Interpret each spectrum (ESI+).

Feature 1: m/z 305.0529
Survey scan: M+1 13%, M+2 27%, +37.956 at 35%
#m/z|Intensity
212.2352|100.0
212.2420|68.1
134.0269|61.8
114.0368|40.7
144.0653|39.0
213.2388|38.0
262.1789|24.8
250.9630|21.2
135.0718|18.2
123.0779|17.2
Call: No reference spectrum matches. No confident formula. Low-mass fragments fit 144.0653 C6H10NO3+. RT = 9.4 min Collision energy 15.

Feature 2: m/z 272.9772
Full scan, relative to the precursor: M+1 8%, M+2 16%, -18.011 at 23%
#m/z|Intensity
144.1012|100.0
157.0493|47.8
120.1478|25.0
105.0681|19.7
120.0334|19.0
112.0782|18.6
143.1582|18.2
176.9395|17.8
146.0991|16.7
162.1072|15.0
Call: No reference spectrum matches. No confident formula. RT = 9.5 min Collision energy 15.

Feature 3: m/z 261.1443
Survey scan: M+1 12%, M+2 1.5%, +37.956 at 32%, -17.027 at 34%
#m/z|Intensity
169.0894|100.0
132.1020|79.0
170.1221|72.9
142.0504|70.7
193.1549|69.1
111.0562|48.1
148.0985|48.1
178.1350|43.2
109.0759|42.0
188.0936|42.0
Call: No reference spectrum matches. No confident formula. Precursor loses C5H7NO3 to 132.1020. Low-mass fragments fit 142.0504 C6H8NO3+, 132.1020 C6H14NO2+, 109.0759 C6H9N2+. RT = 9.5 min Collision energy 15.

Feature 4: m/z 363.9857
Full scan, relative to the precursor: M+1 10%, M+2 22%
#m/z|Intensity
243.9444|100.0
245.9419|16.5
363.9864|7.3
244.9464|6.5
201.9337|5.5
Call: Reads as inorganic or metal-containing ion. Estimated probability 0.80. RT = 9.5 min Collision energy 15.

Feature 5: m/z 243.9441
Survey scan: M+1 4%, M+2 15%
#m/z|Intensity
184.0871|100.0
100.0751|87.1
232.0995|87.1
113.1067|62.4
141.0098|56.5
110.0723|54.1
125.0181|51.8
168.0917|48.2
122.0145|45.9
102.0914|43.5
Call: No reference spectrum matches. No confident formula. RT = 9.5 min Collision energy 15.

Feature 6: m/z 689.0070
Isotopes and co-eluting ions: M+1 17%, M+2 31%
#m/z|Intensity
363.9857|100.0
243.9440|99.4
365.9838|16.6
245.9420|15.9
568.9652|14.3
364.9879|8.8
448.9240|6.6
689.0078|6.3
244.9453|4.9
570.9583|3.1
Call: Reads as inorganic or metal-containing ion. Estimated probability 0.80. RT = 9.6 min Collision energy 15.

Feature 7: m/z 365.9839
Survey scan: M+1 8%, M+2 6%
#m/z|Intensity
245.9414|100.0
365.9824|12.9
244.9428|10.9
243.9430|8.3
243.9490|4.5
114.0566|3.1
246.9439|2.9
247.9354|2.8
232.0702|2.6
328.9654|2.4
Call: Reads as inorganic or metal-containing ion. Estimated probability 0.80. RT = 9.6 min Collision energy 15.

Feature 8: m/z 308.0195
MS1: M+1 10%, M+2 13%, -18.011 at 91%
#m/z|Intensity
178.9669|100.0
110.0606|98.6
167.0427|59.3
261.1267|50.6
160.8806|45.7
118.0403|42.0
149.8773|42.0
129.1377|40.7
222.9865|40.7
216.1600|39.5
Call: The ion is C8H15KNO7S+. This ion alone may not settle the call. RT = 9.6 min Collision energy 15.

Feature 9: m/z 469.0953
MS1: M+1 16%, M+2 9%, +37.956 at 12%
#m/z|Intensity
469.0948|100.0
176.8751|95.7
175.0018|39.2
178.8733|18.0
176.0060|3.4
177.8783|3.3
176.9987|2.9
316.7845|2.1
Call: Reads as inorganic or metal-containing ion. Estimated probability 0.80. RT = 9.6 min Collision energy 15.

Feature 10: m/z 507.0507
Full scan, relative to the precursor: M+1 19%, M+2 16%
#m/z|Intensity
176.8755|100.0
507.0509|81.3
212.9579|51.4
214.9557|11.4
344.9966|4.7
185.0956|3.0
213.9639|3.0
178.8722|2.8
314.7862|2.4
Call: Reads as inorganic or metal-containing ion. Estimated probability 0.80. RT = 9.6 min Collision energy 15.

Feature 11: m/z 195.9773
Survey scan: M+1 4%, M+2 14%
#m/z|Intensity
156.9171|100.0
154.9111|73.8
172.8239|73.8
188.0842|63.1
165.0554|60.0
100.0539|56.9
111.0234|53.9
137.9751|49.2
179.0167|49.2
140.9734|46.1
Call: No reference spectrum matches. No confident formula. RT = 9.7 min Collision energy 15.

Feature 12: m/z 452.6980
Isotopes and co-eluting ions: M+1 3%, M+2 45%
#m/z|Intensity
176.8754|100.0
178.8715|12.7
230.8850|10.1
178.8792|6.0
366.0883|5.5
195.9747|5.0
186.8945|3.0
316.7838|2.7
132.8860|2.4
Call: Reads as inorganic or metal-containing ion. Estimated probability 0.80. RT = 9.7 min Collision energy 15.

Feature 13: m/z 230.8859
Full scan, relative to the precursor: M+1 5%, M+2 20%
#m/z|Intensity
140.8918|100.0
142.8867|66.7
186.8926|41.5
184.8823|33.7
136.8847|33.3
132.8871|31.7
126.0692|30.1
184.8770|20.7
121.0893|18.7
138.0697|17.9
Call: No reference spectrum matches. No confident formula. Precursor loses CH2O2 to 184.8823. RT = 9.7 min Collision energy 15.

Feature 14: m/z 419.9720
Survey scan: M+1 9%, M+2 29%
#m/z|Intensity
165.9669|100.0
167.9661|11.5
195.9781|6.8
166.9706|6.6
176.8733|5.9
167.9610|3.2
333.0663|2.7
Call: Reads as inorganic or metal-containing ion. Estimated probability 0.80. RT = 9.8 min Collision energy 15.

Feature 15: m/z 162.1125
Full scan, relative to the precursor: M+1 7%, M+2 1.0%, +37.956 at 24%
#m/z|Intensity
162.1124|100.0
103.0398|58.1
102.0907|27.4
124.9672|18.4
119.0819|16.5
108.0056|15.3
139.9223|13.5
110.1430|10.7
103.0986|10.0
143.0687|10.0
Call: Fragment formulas: 103.0398 C4H7O3+, 102.0907 C5H12NO+. Best ion formula, uncertain: C7H16NO3+. RT = 9.8 min Collision energy 15.

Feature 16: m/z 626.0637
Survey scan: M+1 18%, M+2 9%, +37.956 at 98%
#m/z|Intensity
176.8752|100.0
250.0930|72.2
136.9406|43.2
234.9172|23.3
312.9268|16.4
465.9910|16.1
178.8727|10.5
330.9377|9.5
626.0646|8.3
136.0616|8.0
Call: The ion is C17H27KN5O14P2+. This ion alone may not settle the call. Much of the strong signal is not assigned to this ion. RT = 9.8 min Collision energy 15.

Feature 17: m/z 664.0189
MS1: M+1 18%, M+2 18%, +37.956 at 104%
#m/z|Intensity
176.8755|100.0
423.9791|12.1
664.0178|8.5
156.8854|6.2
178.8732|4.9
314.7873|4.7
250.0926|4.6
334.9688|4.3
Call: Reads as inorganic or metal-containing ion. Estimated probability 0.80. RT = 9.9 min Collision energy 15.

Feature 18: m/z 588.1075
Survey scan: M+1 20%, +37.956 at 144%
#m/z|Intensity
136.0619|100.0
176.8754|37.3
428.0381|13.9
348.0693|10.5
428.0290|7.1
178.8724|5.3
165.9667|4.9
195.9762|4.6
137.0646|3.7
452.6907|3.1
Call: Ion C17H28N5O14P2+, likely [M+H]+ of C17H27N5O14P2; structure open. Estimated probability 0.95. RT = 9.9 min Collision energy 15.
Candidates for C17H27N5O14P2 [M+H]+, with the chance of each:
- CCOC1OC(COP(=O)(O)OP(=O)(O)OCC2OC(n3cnc4c(N)ncnc43)C(O)C2O)C(O)C1O: 0.19
- CCC1OC(OP(=O)(O)OP(=O)(O)OCC2OC(n3cnc4c(N)ncnc43)C(O)C2O)C(O)C(O)C1O (in silico): 0.06
- not listed: 0.75

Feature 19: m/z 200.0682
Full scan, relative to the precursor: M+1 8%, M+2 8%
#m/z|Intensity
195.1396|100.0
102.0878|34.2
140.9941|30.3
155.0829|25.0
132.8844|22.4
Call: The ion is C7H15KNO3+. This ion alone may not settle the call. Much of the strong signal is not assigned to this ion. RT = 9.9 min Collision energy 15.

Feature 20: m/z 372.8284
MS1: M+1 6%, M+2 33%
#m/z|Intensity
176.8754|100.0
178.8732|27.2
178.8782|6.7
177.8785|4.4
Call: Reads as inorganic or metal-containing ion. Estimated probability 0.80. RT = 9.9 min Collision energy 15.

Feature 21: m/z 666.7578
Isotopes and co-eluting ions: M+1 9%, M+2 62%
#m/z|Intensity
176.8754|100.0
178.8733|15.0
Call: Reads as inorganic or metal-containing ion. Estimated probability 0.80. RT = 9.9 min Collision energy 15.

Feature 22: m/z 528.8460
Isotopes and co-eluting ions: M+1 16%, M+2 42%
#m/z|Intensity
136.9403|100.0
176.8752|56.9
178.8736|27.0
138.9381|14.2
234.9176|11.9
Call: Reads as inorganic or metal-containing ion. Estimated probability 0.80. RT = 10.0 min Collision energy 15.

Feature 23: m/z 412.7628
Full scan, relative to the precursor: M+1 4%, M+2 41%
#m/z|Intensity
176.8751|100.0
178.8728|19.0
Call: Reads as inorganic or metal-containing ion. A better scan would help confirm this. Estimated probability 0.78. RT = 10.1 min Collision energy 15.

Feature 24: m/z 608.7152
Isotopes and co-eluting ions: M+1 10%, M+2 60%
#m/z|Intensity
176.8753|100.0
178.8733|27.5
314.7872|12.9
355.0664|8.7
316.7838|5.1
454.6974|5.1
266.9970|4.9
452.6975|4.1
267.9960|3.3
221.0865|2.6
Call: Reads as inorganic or metal-containing ion. Estimated probability 0.80. RT = 10.1 min Collision energy 15.

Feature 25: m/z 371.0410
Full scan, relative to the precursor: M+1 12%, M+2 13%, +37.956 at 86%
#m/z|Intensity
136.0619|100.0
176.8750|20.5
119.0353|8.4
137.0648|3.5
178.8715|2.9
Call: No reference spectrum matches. No confident formula. Low-mass fragments fit 136.0619 C5H6N5+, 119.0353 C5H3N4+. RT = 10.1 min Collision energy 15.

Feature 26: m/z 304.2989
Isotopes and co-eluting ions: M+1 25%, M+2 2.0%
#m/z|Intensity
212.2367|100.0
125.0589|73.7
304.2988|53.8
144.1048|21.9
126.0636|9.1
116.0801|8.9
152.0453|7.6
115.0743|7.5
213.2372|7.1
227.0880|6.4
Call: Tentatively Benzododecinium, CCCCCCCCCCCC[N+](C)(C)Cc1ccccc1 or a related isomer (C21H38N, [M]+). Estimated probability 0.58. RT = 10.2 min Collision energy 15.
Candidates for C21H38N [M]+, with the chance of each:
- Benzododecinium, CCCCCCCCCCCC[N+](C)(C)Cc1ccccc1: 0.58
- not listed: 0.42

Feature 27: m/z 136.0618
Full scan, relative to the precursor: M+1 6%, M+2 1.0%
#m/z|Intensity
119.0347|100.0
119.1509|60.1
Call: The ion is C5H6N5+. A better scan would help confirm this. Estimated probability 0.94. RT = 10.2 min Collision energy 15.

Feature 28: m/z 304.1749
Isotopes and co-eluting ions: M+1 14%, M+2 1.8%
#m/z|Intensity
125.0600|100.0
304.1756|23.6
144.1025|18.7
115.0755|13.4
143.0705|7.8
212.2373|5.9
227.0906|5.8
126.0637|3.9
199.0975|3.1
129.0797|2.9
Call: Fragment formulas: 144.1025 C7H14NO2+, 143.0705 C7H11O3+, 125.0600 C7H9O2+, 115.0755 C6H11O2+. Probably CAR 7:1;O2, C14H25NO6, as [M+H]+. Estimated probability 0.77. RT = 10.2 min Collision energy 15.

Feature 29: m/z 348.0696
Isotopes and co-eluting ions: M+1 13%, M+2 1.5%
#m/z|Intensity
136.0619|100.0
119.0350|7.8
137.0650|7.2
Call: Fragments: 136.0619 C5H6N5+, 119.0350 C5H3N4+. Likely adenosine 5'-monophosphate, Nc1ncnc2c1ncn2C1OC(COP(=O)(O)O)C(O)C1O or a close isomer (C10H14N5O7P, [M+H]+). Estimated probability 0.84. RT = 10.3 min Collision energy 15.
Candidates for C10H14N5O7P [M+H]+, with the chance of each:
- adenosine 5'-monophosphate, Nc1ncnc2c1ncn2C1OC(COP(=O)(O)O)C(O)C1O: 0.30
- 3'-AMP, Nc1ncnc2c1ncn2C1OC(CO)C(OP(=O)(O)O)C1O: 0.05
- 2'-Adenylic acid, Nc1ncnc2c1ncn2C1OC(CO)C(O)C1OP(=O)(O)O: 0.04
- not listed: 0.61

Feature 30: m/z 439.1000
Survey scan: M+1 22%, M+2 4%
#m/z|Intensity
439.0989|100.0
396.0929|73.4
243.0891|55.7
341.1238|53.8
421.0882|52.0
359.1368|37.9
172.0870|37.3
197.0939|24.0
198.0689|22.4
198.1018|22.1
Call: Main product ions: 359.1368 C17H19N4O5+, 341.1238 C17H17N4O4+, 243.0891 C10H16N2O3P+, 172.0870 C10H10N3+. Ion C17H20N4O8P+, likely [M+H]+ of C17H19N4O8P; structure open. Estimated probability 0.93. RT = 10.3 min Collision energy 15.

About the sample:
Instrument: Waters SYNAPT G2-S
